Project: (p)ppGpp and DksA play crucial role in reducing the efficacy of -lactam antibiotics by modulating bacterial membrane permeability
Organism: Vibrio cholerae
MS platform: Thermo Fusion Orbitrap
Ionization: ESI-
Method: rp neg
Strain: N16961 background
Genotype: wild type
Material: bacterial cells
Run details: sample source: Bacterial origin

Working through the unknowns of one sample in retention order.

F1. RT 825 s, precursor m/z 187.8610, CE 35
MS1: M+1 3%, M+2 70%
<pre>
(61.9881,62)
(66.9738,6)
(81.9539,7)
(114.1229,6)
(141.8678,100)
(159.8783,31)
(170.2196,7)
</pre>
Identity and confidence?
Likely inorganic or metal-containing ion. A better scan would help confirm this.

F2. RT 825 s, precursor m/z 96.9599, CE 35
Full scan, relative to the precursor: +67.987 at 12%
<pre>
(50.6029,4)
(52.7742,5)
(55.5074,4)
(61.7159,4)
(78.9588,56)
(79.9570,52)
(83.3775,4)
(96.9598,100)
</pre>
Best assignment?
Likely inorganic or metal-containing ion. A better scan would help confirm this.

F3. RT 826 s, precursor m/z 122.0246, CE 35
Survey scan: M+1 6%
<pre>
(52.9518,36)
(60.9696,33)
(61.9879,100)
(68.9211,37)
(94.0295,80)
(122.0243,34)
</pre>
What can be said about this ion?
Tentative composition C6H4NO2-. A better scan would help confirm this. Some main peaks are unassigned, so the spectrum may be mixed.

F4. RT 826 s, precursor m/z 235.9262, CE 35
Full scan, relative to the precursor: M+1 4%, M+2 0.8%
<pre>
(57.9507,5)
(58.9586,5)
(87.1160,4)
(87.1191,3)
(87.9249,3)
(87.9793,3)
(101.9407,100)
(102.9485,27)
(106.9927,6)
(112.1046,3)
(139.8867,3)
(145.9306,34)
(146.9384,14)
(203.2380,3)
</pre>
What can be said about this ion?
Likely inorganic or metal-containing ion.

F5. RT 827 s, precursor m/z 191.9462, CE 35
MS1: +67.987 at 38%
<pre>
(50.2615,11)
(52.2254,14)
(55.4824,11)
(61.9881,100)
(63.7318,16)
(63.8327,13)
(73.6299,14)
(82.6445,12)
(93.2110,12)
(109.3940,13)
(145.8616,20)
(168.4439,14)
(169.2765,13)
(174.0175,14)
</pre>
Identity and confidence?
Likely inorganic or metal-containing ion. A better scan would help confirm this.

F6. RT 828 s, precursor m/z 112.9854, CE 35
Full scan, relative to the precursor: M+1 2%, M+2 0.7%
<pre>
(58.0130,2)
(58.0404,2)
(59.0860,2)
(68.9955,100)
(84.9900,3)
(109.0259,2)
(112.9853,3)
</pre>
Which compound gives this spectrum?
Tentatively Trifluoroacetic acid, O=C(O)C(F)(F)F or a related isomer (C2HF3O2, [M-H]-).
Peak formulas, by exact mass: 68.9955: CF3- (CO2 lost) | 112.9853: precursor
Chance of each structure for C2HF3O2 [M-H]-: Trifluoroacetic acid, O=C(O)C(F)(F)F: 0.48 | none of these: 0.52

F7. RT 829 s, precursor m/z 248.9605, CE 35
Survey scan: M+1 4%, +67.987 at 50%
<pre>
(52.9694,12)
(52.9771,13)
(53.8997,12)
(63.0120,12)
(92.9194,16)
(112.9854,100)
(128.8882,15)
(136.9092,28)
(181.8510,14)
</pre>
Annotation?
Likely inorganic or metal-containing ion. A better scan would help confirm this.

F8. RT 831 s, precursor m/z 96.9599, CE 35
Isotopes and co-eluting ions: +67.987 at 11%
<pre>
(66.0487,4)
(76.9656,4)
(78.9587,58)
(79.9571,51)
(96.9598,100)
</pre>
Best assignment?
Likely inorganic or metal-containing ion. A better scan would help confirm this.

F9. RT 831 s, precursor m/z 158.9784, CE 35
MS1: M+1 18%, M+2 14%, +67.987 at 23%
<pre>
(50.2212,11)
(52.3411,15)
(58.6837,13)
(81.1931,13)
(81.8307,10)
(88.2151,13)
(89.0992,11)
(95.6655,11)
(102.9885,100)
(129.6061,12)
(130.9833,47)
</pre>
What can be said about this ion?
Likely magnesium adduct ion: MgC3H3O6-. A better scan would help confirm this.

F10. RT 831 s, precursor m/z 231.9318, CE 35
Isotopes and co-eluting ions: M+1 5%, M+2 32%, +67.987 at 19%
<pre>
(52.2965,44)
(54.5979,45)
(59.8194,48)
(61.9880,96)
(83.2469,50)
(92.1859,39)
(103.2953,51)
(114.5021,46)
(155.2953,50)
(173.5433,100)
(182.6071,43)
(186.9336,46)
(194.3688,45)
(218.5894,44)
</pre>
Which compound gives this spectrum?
Likely inorganic or metal-containing ion. A better scan would help confirm this.

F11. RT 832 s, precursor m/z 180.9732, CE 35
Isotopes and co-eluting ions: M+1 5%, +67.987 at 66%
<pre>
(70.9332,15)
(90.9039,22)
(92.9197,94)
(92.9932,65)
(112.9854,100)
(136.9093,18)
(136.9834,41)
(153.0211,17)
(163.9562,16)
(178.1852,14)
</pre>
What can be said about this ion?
Likely Trifluoroacetic acid, O=C(O)C(F)(F)F (C2HF3O2, [M-H+HCOONa]-). Another ion of the same compound would help confirm this.
Peak formulas, by exact mass: 112.9854: C2F3O2- (CHNaO2 lost) | 136.9834: C2HF3NaO2- (CO2 lost)

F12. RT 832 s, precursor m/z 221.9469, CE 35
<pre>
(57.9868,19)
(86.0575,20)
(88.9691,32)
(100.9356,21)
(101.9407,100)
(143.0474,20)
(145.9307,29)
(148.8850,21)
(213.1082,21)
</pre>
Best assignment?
Likely inorganic or metal-containing ion.

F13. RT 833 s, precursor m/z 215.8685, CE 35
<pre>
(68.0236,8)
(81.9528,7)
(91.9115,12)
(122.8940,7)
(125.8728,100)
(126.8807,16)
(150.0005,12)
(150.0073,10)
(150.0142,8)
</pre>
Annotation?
Likely inorganic or metal-containing ion.

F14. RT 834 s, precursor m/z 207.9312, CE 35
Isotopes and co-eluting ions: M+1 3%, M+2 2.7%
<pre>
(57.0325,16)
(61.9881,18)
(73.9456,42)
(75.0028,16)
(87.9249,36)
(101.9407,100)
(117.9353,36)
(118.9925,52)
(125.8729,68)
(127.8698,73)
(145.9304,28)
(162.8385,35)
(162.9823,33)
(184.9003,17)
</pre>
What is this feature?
Likely inorganic or metal-containing ion.

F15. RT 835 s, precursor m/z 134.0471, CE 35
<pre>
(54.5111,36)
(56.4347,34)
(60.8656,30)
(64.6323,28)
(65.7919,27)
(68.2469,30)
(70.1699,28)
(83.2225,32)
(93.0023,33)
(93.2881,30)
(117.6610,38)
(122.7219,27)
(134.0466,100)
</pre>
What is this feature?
Tentative composition C5H4N5-. A better scan would help confirm this. Some main peaks are unassigned, so the spectrum may be mixed.

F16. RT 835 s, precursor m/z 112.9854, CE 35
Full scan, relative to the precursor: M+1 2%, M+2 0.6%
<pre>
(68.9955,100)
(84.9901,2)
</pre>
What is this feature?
[M-H]- of C2HF3O2; best candidate, uncertain: Trifluoroacetic acid, O=C(O)C(F)(F)F. Class: Carboxylic acids and derivatives.
Peak formulas, by exact mass: 68.9955: CF3- (CO2 lost)
Chance of each structure for C2HF3O2 [M-H]-: Trifluoroacetic acid, O=C(O)C(F)(F)F: 0.51 | none of these: 0.49

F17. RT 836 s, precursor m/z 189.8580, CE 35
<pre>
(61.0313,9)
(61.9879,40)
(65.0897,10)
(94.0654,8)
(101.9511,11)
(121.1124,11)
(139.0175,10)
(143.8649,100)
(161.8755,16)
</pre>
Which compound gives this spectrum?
Likely inorganic or metal-containing ion. A better scan would help confirm this.

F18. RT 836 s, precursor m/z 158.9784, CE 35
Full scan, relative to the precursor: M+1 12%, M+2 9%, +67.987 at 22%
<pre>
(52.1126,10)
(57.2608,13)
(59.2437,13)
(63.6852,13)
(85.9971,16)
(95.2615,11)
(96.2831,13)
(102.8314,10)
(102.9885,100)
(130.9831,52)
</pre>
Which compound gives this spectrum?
Likely magnesium adduct ion: MgC3H3O6-.

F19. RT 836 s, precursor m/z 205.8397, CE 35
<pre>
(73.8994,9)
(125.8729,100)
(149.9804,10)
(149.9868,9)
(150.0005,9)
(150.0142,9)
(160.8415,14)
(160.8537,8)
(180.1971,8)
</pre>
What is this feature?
Likely inorganic or metal-containing ion.

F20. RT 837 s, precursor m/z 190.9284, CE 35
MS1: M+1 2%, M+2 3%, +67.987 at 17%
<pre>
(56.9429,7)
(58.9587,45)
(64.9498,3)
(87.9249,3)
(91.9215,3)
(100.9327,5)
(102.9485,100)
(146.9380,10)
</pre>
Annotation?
Likely inorganic or metal-containing ion.

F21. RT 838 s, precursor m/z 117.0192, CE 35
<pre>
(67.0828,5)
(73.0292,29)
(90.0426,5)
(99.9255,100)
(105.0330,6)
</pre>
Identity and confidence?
Tentative composition C4H5O4-. A better scan would help confirm this. Some main peaks are unassigned, so the spectrum may be mixed. The spectrum may be mixed.

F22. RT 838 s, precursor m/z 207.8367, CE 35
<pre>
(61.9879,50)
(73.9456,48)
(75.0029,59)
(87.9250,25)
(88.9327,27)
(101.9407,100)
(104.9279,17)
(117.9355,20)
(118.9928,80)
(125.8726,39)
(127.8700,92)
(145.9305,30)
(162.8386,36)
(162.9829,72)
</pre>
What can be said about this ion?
Likely inorganic or metal-containing ion. The spectrum may be mixed.

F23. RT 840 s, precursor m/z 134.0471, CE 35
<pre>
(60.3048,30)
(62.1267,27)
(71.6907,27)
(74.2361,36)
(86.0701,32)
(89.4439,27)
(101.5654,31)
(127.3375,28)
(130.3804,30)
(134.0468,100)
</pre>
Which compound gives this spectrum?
Tentative composition C5H4N5-. A better scan would help confirm this. Some main peaks are unassigned, so the spectrum may be mixed.

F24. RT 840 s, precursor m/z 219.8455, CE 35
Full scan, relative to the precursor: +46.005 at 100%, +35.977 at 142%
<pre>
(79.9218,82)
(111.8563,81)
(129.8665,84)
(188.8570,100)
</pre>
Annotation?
Likely inorganic or metal-containing ion.
